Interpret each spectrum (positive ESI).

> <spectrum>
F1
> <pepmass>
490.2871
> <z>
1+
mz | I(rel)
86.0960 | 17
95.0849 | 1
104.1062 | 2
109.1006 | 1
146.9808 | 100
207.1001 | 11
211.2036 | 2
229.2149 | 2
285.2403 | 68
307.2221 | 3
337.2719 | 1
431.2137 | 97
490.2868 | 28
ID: Mass differences fit C3H9N to 431.2137. Probably LPC 14:0, C22H46NO7P, as [M+Na]+. This ion alone may not settle the call. (p = 0.71). tR 1.8 min. Energy setting: 27.

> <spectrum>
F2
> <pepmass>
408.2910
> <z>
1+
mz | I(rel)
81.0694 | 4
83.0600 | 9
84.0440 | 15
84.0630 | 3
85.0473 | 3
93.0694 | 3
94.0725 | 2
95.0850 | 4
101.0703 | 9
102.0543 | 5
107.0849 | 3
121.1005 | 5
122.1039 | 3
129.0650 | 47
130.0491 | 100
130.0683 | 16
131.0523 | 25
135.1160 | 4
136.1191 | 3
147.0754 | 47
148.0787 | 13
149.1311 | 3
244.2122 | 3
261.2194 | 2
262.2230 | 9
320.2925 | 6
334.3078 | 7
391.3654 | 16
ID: A weak lead: FA 18:3 amide of glutamine, C23H38N2O4, [M+H]+. What was isolated is the M+1 isotope of that ion. (p = 0.61). tR 1.8 min. Energy setting: 27.

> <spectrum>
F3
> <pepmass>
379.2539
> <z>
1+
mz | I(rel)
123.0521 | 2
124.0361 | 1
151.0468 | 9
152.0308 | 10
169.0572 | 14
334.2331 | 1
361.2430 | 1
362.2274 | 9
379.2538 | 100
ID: Mass differences fit NH3 to 362.2274. Tentatively Gln-C14:0, CCCCCCCCCCCCCC(=O)NC(CCC(N)=O)C(=O)O or a related isomer (C19H36N2O4, [M+Na]+). (p = 0.56). tR 1.8 min. Energy setting: 27.
Ranked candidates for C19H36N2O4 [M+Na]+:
  Gln-C14:0, CCCCCCCCCCCCCC(=O)NC(CCC(N)=O)C(=O)O: 18%
  other: 82%

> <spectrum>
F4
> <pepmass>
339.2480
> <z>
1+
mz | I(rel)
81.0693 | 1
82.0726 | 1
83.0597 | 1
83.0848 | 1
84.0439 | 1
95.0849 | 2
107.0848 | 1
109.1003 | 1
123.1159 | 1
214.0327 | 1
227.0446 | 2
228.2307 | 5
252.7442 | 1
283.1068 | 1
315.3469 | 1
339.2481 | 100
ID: Fragments with one fitting formula: 95.0849 C7H11+, 83.0597 C4H7N2+, 81.0693 C6H9+. tR 1.8 min. Energy setting: 27.

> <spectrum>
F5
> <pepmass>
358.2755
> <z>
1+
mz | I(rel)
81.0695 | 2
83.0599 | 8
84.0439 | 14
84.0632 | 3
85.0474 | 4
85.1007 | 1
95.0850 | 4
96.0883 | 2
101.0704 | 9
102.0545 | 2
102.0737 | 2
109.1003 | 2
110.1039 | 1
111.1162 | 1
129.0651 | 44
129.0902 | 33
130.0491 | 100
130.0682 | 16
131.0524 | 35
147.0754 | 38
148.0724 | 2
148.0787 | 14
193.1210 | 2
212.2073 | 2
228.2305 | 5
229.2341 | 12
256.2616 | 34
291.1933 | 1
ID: Tentatively Gln-C14:0, CCCCCCCCCCCCCC(=O)NC(CCC(N)=O)C(=O)O or a related isomer (C19H36N2O4, [M+H]+). What was isolated is the M+1 isotope of that ion. (p = 0.50). tR 1.9 min. Energy setting: 27.

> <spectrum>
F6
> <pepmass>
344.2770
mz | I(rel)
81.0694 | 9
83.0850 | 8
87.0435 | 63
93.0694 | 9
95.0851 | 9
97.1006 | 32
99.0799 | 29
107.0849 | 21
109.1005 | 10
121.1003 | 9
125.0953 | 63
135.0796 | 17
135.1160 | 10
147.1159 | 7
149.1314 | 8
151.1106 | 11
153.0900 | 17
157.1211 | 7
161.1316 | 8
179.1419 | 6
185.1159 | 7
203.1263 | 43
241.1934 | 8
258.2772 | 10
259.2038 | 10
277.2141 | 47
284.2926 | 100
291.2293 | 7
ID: Mass differences fit C3H2O3 to 258.2772. Fragments with one fitting formula: 107.0849 C8H11+, 97.1006 C7H13+, 87.0435 C4H7O2+. Candidate ion formulas, none certain: C19H38NO4+ (100% of fragment height). tR 1.9 min. Energy setting: 27.

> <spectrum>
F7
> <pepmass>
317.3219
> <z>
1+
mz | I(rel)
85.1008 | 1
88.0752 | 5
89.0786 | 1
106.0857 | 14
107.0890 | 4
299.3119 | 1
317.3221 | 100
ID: Composition C19H42NO2+; not identified further. What was isolated is the M+1 isotope of that ion. (p = 0.95). tR 1.9 min. Energy setting: 27.

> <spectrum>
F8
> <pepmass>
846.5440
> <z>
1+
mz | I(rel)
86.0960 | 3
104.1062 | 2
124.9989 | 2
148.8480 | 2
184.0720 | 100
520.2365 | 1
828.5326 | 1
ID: Tentatively CCC=CCC(O)C=CC1OC(O)CC(O)C1CC=CCCCC(=O)OC(COC(=O)CCCCCCCCCCCCCCC)COP(=O)([O-])OCC[N+](C)(C)C or a related isomer (C44H80NO12P, [M+H]+). (p = 0.66). tR 1.9 min. Energy setting: 27.

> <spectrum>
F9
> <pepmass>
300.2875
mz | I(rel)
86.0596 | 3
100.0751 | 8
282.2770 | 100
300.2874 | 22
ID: Mass differences fit H2O to 282.2770. A weak lead: SPB 18:1;O2, C18H37NO2, [M+H]+. (p = 0.59). tR 1.9 min. Energy setting: 27.

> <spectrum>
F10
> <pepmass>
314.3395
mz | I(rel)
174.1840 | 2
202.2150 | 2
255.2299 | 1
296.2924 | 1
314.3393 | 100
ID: Tentative composition C20H44NO+. (p = 0.75). tR 2.0 min. Energy setting: 27.

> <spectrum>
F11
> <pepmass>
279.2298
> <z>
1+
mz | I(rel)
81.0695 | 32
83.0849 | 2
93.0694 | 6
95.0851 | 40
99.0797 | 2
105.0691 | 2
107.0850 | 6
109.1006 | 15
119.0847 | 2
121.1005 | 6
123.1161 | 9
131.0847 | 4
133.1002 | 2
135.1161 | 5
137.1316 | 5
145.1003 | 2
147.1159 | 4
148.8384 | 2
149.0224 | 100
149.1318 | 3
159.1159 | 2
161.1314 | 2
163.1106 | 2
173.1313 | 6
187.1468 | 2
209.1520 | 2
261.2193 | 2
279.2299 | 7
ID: Composition C18H31O2+; not identified further. Some main peaks are unassigned, so the spectrum may be mixed. tR 2.0 min. Energy setting: 27.

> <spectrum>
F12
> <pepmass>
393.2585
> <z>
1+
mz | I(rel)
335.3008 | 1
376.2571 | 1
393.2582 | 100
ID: Tentative composition C21H38NaO5+. This ion alone may not settle the call. (p = 0.72). tR 2.0 min. Energy setting: 27.

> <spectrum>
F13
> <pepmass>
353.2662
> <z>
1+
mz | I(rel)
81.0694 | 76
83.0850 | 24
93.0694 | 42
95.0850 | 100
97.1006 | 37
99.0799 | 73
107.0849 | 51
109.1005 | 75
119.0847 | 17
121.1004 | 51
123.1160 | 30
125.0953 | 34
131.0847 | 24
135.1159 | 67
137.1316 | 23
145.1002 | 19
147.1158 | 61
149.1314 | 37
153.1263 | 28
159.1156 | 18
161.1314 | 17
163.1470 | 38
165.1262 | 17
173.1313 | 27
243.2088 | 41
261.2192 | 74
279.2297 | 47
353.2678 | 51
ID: Composition C21H37O4+; not identified further. This scan alone may not settle the call. (p = 0.96). tR 2.0 min. Energy setting: 27.

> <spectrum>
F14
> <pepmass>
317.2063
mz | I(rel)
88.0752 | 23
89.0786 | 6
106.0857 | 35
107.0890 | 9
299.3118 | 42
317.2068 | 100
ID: Composition C18H30NaO3+; not identified further. This ion alone may not settle the call. The spectrum may be mixed. tR 2.0 min. Energy setting: 27.

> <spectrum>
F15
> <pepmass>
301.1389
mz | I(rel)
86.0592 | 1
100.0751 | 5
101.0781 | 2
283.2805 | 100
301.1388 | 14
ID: Tentative composition C16H22NaO4+. This ion alone may not settle the call. Some main peaks are unassigned, so the spectrum may be mixed. tR 2.1 min. Energy setting: 27.

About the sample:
Species: Helicoverpa armigera
Instrument: Thermo Fusion Tribrid Orbitrap
Material: whole larvae
Time: early response (0.5-6 h)
Treatment: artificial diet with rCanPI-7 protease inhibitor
Medium: artificial diet
Method: positive mode
Run details: sample source: Early
Data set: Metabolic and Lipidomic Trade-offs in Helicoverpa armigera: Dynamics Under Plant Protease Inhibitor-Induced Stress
